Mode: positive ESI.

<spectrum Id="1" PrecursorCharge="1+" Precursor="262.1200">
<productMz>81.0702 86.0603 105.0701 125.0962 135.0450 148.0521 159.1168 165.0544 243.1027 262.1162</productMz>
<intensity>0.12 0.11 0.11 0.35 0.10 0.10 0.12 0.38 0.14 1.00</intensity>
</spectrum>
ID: Ranked ion formulas (unconfirmed): C11H21NO4P+, score 0.63. If C11H21NO4P+: main product ions: 125.0962 C8H13O+, 105.0701 C8H9+, 86.0603 C4H8NO+, 81.0702 C6H9+. It comes off at 251 s.

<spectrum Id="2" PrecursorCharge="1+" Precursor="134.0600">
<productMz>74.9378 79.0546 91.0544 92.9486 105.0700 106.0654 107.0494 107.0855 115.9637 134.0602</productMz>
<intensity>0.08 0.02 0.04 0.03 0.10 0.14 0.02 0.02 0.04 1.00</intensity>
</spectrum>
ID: Best ion formula, uncertain: C8H8NO+. It comes off at 149 s.

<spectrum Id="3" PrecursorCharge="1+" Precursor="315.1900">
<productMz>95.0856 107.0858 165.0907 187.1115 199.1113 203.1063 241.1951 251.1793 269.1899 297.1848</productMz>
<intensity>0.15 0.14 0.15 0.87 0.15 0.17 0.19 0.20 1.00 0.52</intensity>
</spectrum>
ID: Fragments with one fitting formula: 107.0858 C8H11+, 95.0856 C7H11+. It comes off at 312 s.

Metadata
Species: Rattus norvegicus
Instrument: Q Exactive
Study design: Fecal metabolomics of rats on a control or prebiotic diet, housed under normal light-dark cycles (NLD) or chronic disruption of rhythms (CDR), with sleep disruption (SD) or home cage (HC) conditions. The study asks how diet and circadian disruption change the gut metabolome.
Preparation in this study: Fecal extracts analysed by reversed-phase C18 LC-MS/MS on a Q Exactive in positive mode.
Sample metadata: setting: normal light-dark cycle; treatment: control diet; material: feces
Study: ONR Primary - Rat - fecal
Repository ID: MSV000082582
